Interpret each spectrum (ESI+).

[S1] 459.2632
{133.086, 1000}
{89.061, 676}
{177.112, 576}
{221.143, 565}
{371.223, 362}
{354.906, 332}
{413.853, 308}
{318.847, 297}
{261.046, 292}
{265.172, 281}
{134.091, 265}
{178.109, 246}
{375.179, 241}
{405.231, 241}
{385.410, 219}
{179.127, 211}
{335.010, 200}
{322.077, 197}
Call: Losses from the precursor: 3 H2O to 405.231. Small ions: 89.061 C4H9O2+. Commonly read as 89.061 (polyethylene glycol unit), though other structures fit. RT 161 s.

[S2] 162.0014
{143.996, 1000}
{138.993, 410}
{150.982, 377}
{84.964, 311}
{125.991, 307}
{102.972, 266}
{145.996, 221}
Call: Likely inorganic or metal-containing ion. This scan alone may not settle the call. RT 161 s.

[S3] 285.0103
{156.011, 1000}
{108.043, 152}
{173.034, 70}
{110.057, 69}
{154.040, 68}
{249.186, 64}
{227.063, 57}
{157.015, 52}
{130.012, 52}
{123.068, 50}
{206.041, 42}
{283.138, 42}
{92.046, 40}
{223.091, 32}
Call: Ranked ion formulas (unconfirmed): C9H9N4O3S2+ (score 0.24, explains 75%). RT 162 s.

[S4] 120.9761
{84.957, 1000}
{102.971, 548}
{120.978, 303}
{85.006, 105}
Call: Likely inorganic or metal-containing ion. This scan alone may not settle the call. RT 176 s.

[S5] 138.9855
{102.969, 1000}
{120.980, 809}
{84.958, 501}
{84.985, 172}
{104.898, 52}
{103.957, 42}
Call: Likely inorganic or metal-containing ion. This scan alone may not settle the call. RT 178 s.

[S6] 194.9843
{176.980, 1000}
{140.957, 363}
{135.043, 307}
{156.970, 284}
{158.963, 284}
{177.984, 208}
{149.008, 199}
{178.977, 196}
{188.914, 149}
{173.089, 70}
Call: Likely inorganic or metal-containing ion. This scan alone may not settle the call. RT 181 s.

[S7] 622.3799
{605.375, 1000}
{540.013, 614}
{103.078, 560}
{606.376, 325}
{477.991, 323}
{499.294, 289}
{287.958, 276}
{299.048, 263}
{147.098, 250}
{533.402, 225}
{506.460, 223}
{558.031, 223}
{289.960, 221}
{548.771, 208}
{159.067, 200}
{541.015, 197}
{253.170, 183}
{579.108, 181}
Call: Ion formula probably C30H56NO12+. RT 193 s.

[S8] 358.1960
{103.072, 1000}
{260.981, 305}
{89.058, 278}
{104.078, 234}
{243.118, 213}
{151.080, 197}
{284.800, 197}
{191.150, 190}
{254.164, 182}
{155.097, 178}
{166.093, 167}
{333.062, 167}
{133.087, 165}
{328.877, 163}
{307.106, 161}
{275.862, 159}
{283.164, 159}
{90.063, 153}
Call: Losses from the precursor: C2H5NO2 to 283.164. Small ions: 89.058 C4H9O2+. Commonly read as 89.058 (polyethylene glycol unit), though other structures fit. RT 200 s.

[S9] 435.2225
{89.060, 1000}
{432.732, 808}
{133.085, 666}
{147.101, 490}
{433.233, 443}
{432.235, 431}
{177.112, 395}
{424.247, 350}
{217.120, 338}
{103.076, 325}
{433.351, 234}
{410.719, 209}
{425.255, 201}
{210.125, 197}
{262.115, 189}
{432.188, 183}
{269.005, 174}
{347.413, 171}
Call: Small ions: 89.060 C4H9O2+. Commonly read as 89.060 (polyethylene glycol unit), though other structures fit. RT 208 s.

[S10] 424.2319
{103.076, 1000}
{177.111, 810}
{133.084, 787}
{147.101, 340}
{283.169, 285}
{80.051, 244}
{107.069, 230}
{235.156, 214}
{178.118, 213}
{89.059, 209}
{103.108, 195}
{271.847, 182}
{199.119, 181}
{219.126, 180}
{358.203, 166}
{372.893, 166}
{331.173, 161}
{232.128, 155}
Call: Small ions: 107.069 C4H11O3+, 89.059 C4H9O2+, 80.051 C5H6N+. Commonly read as 89.059 (polyethylene glycol unit), though other structures fit. RT 209 s.

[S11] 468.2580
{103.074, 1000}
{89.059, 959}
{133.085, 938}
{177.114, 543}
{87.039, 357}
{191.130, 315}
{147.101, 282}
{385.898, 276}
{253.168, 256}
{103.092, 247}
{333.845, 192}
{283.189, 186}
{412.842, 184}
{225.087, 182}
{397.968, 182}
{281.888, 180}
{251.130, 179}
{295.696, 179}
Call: Ranked ion formulas (unconfirmed): C24H38NO8+ (score 0.70, explains 55%); C22H39NNaO8+ (score 0.08, explains 59%). If C24H38NO8+: assigned ions: 283.189 C16H27O4+, 251.130 C14H19O4+, 191.130 C9H19O4+, 147.101 C7H15O3+, 133.085 C6H13O3+, 103.074 C5H11O2+, 89.059 C4H9O2+. RT 214 s.

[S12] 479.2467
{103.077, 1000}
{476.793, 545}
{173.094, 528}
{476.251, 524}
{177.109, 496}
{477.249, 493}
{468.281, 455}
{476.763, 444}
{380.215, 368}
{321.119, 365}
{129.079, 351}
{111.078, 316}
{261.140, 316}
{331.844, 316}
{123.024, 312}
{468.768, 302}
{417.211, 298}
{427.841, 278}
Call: Ion formula probably C20H40NaO11+. Another ion of the same compound would help confirm this. RT 214 s.

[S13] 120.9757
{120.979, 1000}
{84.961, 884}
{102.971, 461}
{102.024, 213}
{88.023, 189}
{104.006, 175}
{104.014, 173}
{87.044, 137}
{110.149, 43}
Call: Likely inorganic or metal-containing ion. RT 216 s.

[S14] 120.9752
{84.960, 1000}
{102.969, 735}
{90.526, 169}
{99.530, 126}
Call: Likely inorganic or metal-containing ion. This scan alone may not settle the call. RT 225 s.

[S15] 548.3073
{133.085, 1000} <C6H13O3+>
{177.109, 717}
{221.139, 176} <C10H21O5+>
{89.059, 157} <C4H9O2+>
{458.681, 118}
{463.509, 116}
{276.157, 113}
{415.128, 104}
{477.143, 103}
{243.155, 102}
{265.169, 100}
{124.078, 100}
{164.105, 90}
{494.779, 88}
{275.844, 86}
{447.871, 86}
{188.102, 85}
{384.139, 85}
Call: Ion formula probably C26H46NO11+. RT 231 s.

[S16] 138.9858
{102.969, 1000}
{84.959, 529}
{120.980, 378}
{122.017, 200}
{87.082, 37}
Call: Likely inorganic or metal-containing ion. This scan alone may not settle the call. RT 240 s.

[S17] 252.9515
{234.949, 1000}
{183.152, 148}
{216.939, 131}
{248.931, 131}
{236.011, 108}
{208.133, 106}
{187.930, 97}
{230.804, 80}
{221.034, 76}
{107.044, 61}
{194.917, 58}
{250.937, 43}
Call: Likely inorganic or metal-containing ion. This scan alone may not settle the call. RT 249 s.

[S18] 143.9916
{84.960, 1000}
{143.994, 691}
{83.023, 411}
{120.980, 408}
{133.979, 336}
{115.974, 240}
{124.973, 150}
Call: Likely inorganic or metal-containing ion. RT 250 s.

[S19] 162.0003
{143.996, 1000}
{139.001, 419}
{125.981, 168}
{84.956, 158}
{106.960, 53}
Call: Likely inorganic or metal-containing ion. This scan alone may not settle the call. RT 252 s.

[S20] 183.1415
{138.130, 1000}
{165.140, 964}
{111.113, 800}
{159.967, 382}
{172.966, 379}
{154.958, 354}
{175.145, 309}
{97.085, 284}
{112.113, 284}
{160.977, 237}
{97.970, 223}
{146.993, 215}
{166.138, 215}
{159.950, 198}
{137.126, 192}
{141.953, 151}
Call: No confident match or formula. RT 256 s.

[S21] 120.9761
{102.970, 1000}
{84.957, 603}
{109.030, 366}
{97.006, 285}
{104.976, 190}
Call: Likely inorganic or metal-containing ion. This scan alone may not settle the call. RT 272 s.

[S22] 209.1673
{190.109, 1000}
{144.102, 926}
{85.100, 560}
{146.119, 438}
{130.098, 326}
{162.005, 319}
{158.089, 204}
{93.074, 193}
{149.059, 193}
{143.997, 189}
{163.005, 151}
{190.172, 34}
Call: No annotation. RT 275 s.

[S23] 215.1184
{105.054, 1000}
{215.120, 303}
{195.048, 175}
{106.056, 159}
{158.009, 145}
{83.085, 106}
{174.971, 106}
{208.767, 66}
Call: Small ions: 83.085 C6H11+. RT 281 s.

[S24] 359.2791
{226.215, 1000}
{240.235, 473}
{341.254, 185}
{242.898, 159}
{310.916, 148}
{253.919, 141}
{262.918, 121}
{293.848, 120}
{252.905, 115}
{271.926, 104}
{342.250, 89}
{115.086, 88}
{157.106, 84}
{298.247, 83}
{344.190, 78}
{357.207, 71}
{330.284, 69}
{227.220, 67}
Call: Ranked ion formulas (unconfirmed): C21H35N4O+ (score 0.24, explains 27%). Small ions: 115.086 C5H11N2O+. RT 290 s.

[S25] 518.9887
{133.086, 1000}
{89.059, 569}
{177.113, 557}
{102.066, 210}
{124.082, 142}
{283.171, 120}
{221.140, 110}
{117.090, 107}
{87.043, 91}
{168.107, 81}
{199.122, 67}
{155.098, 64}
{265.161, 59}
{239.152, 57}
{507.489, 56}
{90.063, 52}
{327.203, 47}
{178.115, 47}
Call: Small ions: 89.059 C4H9O2+, 87.043 C4H7O2+. Commonly read as 89.059 (polyethylene glycol unit), though other structures fit. RT 304 s.

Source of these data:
Source: Homo sapiens
MS platform: maXis
Study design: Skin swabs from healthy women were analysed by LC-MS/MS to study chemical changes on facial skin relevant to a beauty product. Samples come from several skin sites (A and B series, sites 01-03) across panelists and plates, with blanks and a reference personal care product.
Run details: method: C18 reverse phase, ESI positive, maXis; clinical group: healthy; material: facial skin swab; extract: ethanol-water 1:1
Data set: Shiseido skin samples
